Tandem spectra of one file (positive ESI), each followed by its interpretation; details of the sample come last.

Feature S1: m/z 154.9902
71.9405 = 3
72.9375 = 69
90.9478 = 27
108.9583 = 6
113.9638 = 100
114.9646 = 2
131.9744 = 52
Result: Likely inorganic or metal-containing ion. Estimated probability 0.80. RT = 6.4 min

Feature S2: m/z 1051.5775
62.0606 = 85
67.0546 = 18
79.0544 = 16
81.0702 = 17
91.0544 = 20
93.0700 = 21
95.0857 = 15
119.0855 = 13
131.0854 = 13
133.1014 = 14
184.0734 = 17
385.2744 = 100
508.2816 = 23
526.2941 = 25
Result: Best ion formula, uncertain: C54H89N2O14P2+. Estimated probability 0.87. RT = 6.0 min.
Fragment ions: 62.0606 C2H8NO+; 67.0546 C5H7+; 79.0544 C6H7+; 81.0702 C6H9+; 91.0544 C7H7+; 93.0700 C7H9+; 95.0857 C7H11+; 119.0855 C9H11+; 131.0854 C10H11+; 133.1014 C10H13+; 184.0734 C5H15NO4P+

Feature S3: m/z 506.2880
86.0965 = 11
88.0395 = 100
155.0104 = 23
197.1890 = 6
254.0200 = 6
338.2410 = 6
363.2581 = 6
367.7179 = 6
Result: Best ion formula, uncertain: C24H45NO8P+. Another ion of the same compound would help confirm this. Estimated probability 0.67. RT = 6.3 min.
Fragment ions: 86.0965 C5H12N+; 88.0395 C3H6NO2+; 155.0104 C3H8O5P+

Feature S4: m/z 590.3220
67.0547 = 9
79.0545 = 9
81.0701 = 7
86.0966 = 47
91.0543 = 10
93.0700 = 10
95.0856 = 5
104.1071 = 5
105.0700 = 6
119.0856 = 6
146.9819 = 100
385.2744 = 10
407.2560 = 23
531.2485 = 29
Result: A weak lead: LPC 22:6, C30H50NO7P, [M+Na]+. Estimated probability 0.60. RT = 6.0 min.
Fragment ions: 67.0547 C5H7+; 79.0545 C6H7+; 81.0701 C6H9+; 86.0966 C5H12N+; 91.0543 C7H7+; 93.0700 C7H9+; 95.0856 C7H11+; 104.1071 C5H14NO+; 105.0700 C8H9+; 119.0856 C9H11+; 146.9819 C2H5NaO4P+; 385.2744 C25H37O3+; 531.2485 C27H41NaO7P+

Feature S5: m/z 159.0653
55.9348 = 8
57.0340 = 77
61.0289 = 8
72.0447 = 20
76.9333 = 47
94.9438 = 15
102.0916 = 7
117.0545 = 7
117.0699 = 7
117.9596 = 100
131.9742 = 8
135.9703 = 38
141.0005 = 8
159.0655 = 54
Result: Best ion formula, uncertain: C7H11O4+. This scan alone may not settle the call. RT = 6.1 min

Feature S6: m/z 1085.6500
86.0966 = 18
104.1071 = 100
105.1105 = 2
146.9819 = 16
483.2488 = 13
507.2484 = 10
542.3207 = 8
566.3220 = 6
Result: Best ion formula, uncertain: C54H100N2NaO14P2+. Estimated probability 0.64. RT = 6.0 min.
Fragment ions: 86.0966 C5H12N+; 104.1071 C5H14NO+; 146.9819 C2H5NaO4P+

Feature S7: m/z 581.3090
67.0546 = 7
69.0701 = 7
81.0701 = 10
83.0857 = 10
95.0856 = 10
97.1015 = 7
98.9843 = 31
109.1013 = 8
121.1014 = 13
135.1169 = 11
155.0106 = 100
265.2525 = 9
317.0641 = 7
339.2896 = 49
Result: A weak lead: LPI 18:1, C27H51O12P, [M+H-H2O]+. Estimated probability 0.55. RT = 6.2 min.
Fragment ions: 67.0546 C5H7+; 69.0701 C5H9+; 81.0701 C6H9+; 83.0857 C6H11+; 95.0856 C7H11+; 97.1015 C7H13+; 98.9843 H4O4P+; 109.1013 C8H13+; 121.1014 C9H13+; 135.1169 C10H15+; 155.0106 C3H8O5P+; 265.2525 C18H33O+; 317.0641 C9H18O10P+; 339.2896 C21H39O3+

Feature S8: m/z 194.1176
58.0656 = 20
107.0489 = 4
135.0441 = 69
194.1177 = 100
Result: [M]+ of C11H16NO2; best candidate, uncertain: (4-carboxyphenyl)methyl-trimethylazanium, C[N+](C)(C)Cc1ccc(C(=O)O)cc1. Estimated probability 0.58. RT = 6.0 min.
Possible structures for C11H16NO2 [M]+ (probability): 0.58 (4-carboxyphenyl)methyl-trimethylazanium, C[N+](C)(C)Cc1ccc(C(=O)O)cc1; 0.06 (3-carboxyphenyl)methyl-trimethylazanium, C[N+](C)(C)Cc1cccc(C(=O)O)c1; 0.36 none of these
Fragment ions: 58.0656 C3H8N+; 107.0489 C7H7O+; 135.0441 C8H7O2+; 194.1177 C11H16NO2+ precursor

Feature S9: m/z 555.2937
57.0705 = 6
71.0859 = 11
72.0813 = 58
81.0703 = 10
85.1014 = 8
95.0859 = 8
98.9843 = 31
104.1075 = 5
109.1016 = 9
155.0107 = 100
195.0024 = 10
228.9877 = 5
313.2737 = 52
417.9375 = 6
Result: Likely the lipid LPI 16:0 (C25H49O12P, [M+H-H2O]+). This scan alone may not settle the call. Estimated probability 0.76. RT = 6.1 min.
Fragment ions: 57.0705 C4H9+; 71.0859 C5H11+; 81.0703 C6H9+; 85.1014 C6H13+; 95.0859 C7H11+; 98.9843 H4O4P+; 109.1016 C8H13+; 155.0107 C3H8O5P+; 313.2737 C19H37O3+

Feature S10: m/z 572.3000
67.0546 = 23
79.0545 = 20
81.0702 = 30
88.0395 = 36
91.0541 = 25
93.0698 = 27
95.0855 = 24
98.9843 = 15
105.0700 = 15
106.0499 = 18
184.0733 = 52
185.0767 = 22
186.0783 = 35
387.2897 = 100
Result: A weak lead: LPS 22:5, C28H46NO9P, [M+H]+. Estimated probability 0.63. RT = 6.0 min.
Fragment ions: 67.0546 C5H7+; 79.0545 C6H7+; 81.0702 C6H9+; 88.0395 C3H6NO2+; 91.0541 C7H7+; 93.0698 C7H9+; 95.0855 C7H11+; 98.9843 H4O4P+; 105.0700 C8H9+; 106.0499 C3H8NO3+; 184.0733 C5H15NO4P+; 387.2897 C25H39O3+

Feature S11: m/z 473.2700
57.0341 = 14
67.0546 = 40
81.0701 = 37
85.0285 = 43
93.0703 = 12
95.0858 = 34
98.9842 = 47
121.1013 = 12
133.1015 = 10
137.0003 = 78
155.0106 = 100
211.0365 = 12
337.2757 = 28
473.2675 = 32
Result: Small ions: 133.1015 C10H13+, 121.1013 C9H13+, 95.0858 C7H11+, 93.0703 C7H9+, 85.0285 C4H5O2+, 81.0701 C6H9+, 67.0546 C5H7+, 57.0341 C3H5O+. RT = 6.2 min

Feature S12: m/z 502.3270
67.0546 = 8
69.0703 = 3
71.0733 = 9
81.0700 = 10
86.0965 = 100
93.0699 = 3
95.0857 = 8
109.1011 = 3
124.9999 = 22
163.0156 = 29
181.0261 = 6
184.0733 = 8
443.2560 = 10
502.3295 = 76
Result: Likely formula C26H48NO6P ([M+H]+, ion C26H49NO6P+). Class: Glycerophospholipids. Estimated probability 0.73. RT = 6.0 min.
Fragment ions: 67.0546 C5H7+; 81.0700 C6H9+; 86.0965 C5H12N+; 95.0857 C7H11+; 124.9999 C2H6O4P+; 163.0156 C5H8O4P+; 181.0261 C5H10O5P+; 184.0733 C5H15NO4P+; 443.2560 C23H40O6P+; 502.3295 C26H49NO6P+ precursor

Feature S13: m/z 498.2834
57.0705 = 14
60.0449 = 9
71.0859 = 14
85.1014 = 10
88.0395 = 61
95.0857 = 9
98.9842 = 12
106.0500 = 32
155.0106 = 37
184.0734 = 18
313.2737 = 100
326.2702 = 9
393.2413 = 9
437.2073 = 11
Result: A weak lead: LPS 16:0, C22H44NO9P, [M+H]+. Estimated probability 0.60. RT = 6.1 min.
Fragment ions: 57.0705 C4H9+; 60.0449 C2H6NO+; 71.0859 C5H11+; 85.1014 C6H13+; 88.0395 C3H6NO2+; 95.0857 C7H11+; 98.9842 H4O4P+; 106.0500 C3H8NO3+; 155.0106 C3H8O5P+; 184.0734 C5H15NO4P+; 313.2737 C19H37O3+; 326.2702 C19H36NO3+; 393.2413 C19H38O6P+

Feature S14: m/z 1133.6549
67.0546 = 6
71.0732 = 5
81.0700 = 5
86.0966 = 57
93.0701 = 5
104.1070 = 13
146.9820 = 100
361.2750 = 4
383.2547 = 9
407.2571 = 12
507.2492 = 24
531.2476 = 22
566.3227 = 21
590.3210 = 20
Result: Small ions: 104.1070 C5H14NO+, 86.0966 C5H12N+, 67.0546 C5H7+. Possible markers: 86.0966 (leucine or isoleucine immonium). RT = 6.0 min

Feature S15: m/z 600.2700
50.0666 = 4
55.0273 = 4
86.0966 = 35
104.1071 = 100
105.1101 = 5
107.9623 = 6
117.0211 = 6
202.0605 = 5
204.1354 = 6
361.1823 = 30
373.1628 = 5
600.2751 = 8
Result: Small ions: 104.1071 C5H14NO+, 86.0966 C5H12N+. Possible markers: 104.1071 (choline), 86.0966 (leucine or isoleucine immonium). Formula candidates: C34H38N3O7+ (78% of fragment height). RT = 6.3 min

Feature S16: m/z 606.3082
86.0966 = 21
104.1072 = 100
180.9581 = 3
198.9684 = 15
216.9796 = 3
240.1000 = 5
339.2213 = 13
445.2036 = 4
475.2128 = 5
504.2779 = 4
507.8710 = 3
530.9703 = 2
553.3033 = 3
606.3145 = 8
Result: Small ions: 104.1072 C5H14NO+, 86.0966 C5H12N+. Possible markers: 104.1072 (choline), 86.0966 (leucine or isoleucine immonium). RT = 6.3 min

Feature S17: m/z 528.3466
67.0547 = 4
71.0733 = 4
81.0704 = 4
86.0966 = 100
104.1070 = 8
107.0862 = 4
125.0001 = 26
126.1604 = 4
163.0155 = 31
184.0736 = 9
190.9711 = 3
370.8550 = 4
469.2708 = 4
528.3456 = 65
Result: Best ion formula, uncertain: C28H51NO6P+. Class: Glycerophospholipids. Estimated probability 0.85. RT = 6.3 min.
Fragment ions: 81.0704 C6H9+; 86.0966 C5H12N+; 104.1070 C5H14NO+; 107.0862 C8H11+; 125.0001 C2H6O4P+; 163.0155 C5H8O4P+; 184.0736 C5H15NO4P+; 469.2708 C25H42O6P+; 528.3456 C28H51NO6P+ precursor

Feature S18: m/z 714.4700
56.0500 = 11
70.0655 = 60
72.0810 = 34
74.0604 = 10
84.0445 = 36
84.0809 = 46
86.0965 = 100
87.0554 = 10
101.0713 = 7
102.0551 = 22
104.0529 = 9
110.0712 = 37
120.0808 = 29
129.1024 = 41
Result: Small ions: 129.1024 C6H13N2O+, 120.0808 C8H10N+, 110.0712 C5H8N3+, 102.0551 C4H8NO2+, 101.0713 C4H9N2O+, 87.0554 C3H7N2O+, 86.0965 C5H12N+, 84.0809 C5H10N+, 84.0445 C4H6NO+, 74.0604 C3H8NO+, 72.0810 C4H10N+, 70.0655 C4H8N+, 56.0500 C3H6N+. Possible markers: 120.0808 (phenylalanine immonium), 110.0712 (histidine immonium), 86.0965 (leucine or isoleucine immonium). RT = 5.9 min

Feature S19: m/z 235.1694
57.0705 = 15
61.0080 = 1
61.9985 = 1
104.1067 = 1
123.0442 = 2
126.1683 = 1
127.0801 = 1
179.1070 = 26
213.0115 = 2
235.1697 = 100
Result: [M+H]+ of C15H22O2, probably 3,5-Ditert-butyl-4-hydroxybenzaldehyde, CC(C)(C)c1cc(C=O)cc(C(C)(C)C)c1O. Estimated probability 0.88. RT = 6.2 min.
Possible structures for C15H22O2 [M+H]+ (probability): 0.88 3,5-Ditert-butyl-4-hydroxybenzaldehyde, CC(C)(C)c1cc(C=O)cc(C(C)(C)C)c1O; 0.06 3,5-Di-tert-butylsalicylaldehyde, CC(C)(C)c1cc(C=O)c(O)c(C(C)(C)C)c1; 0.06 none of these
Fragment ions: 57.0705 C4H9+ from *C(C)(C)C; 123.0442 C7H7O2+; 179.1070 C11H15O2+ from *c1cc(C=O)cc(C(C)(C)C)c1O; 235.1697 C15H23O2+ precursor

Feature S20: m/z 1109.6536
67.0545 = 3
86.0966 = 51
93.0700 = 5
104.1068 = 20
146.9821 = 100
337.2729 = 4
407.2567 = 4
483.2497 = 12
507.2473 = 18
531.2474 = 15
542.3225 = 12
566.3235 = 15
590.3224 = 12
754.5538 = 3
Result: Best ion formula, uncertain: C56H100N2NaO14P2+. Class: Glycerophospholipids. Estimated probability 0.85. RT = 6.0 min.
Fragment ions: 86.0966 C5H12N+; 93.0700 C7H9+; 104.1068 C5H14NO+; 146.9821 C2H5NaO4P+

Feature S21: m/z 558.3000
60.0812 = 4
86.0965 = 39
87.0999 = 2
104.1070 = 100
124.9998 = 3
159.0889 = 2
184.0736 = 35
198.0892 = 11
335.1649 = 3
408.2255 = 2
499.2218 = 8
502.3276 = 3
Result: Small ions: 104.1070 C5H14NO+, 86.0965 C5H12N+. Possible markers: 104.1070 (choline). RT = 6.0 min

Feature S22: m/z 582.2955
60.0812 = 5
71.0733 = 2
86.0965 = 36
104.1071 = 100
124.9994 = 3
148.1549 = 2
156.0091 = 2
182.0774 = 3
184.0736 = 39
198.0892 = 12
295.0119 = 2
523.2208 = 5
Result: Likely the lipid LPC 20:4 (C28H50NO7P, [M+K]+). This scan alone may not settle the call. Estimated probability 0.75. RT = 6.0 min.
Fragment ions: 60.0812 C3H10N+; 86.0965 C5H12N+; 104.1071 C5H14NO+; 523.2208 C25H41KO7P+

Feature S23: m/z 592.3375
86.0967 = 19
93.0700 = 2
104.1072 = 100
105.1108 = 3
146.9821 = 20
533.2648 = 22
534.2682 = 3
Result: A weak lead: LPC 22:5, C30H52NO7P, [M+Na]+. Estimated probability 0.57. RT = 6.2 min.
Fragment ions: 86.0967 C5H12N+; 104.1072 C5H14NO+; 146.9821 C2H5NaO4P+; 533.2648 C27H43NaO7P+

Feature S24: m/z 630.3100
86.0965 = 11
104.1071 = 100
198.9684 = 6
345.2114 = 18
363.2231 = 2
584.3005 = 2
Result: Small ions: 104.1071 C5H14NO+, 86.0965 C5H12N+. Possible markers: 104.1071 (choline). RT = 6.3 min

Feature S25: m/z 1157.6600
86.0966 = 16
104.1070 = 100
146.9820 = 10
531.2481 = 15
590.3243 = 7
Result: Likely the lipid LPC 22:6 (C30H50NO7P, [2M+Na]+). Another ion of the same compound would help confirm this. Estimated probability 0.77. RT = 6.0 min.
Fragment ions: 86.0966 C5H12N+; 104.1070 C5H14NO+; 146.9820 C2H5NaO4P+

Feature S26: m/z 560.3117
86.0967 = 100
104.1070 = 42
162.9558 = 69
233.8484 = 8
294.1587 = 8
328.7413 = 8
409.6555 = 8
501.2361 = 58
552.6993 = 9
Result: Likely formula C26H52NO7P ([M+K]+, ion C26H52KNO7P+). Class: Glycerophospholipids. Estimated probability 0.91. RT = 6.3 min.
Fragment ions: 86.0967 C5H12N+; 104.1070 C5H14NO+; 162.9558 C2H5KO4P+

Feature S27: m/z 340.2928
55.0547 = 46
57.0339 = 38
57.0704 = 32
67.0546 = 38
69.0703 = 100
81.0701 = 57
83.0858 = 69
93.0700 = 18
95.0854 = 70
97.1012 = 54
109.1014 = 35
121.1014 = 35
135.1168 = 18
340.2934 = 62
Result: Small ions: 135.1168 C10H15+, 121.1014 C9H13+, 109.1014 C8H13+, 97.1012 C7H13+, 95.0854 C7H11+, 93.0700 C7H9+, 83.0858 C6H11+, 81.0701 C6H9+, 69.0703 C5H9+, 67.0546 C5H7+, 57.0704 C4H9+, 57.0339 C3H5O+, 55.0547 C4H7+. RT = 6.2 min

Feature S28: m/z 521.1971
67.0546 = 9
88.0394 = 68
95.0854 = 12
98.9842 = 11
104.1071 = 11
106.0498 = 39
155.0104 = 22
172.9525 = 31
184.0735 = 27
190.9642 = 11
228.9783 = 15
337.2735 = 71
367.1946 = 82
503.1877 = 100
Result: Precursor loses H2O to 503.1877. Small ions: 106.0498 C3H8NO3+, 104.1071 C5H14NO+, 95.0854 C7H11+, 88.0394 C3H6NO2+, 67.0546 C5H7+. RT = 5.9 min

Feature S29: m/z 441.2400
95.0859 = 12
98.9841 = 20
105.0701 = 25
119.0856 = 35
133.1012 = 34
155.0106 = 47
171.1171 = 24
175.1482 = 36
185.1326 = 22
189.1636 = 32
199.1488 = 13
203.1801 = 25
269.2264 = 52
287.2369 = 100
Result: Formula candidates: C23H38O6P+ (100% of fragment height). If right, neutral C23H37O6P, [M+H]+. Assuming C23H38O6P+: main product ions: 287.2369 C20H31O+, 269.2264 C20H29+, 203.1801 C15H23+, 199.1488 C15H19+, 189.1636 C14H21+, 185.1326 C14H17+, 175.1482 C13H19+, 171.1171 C13H15+, 155.0106 C3H8O5P+, 133.1012 C10H13+, 119.0856 C9H11+, 105.0701 C8H9+, 98.9841 H4O4P+, 95.0859 C7H11+. RT = 5.9 min

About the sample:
Species: Mus musculus
Acquired on: Q Exactive
Preparation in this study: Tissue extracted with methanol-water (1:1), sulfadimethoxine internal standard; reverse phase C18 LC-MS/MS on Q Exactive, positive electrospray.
Sample metadata: extract: methanol-water (1:1); method: reverse phase C18, positive ESI, Q Exactive; material: liver
Title: ABX 3D Mouse Plates 1-16
Keywords: 3DMouse
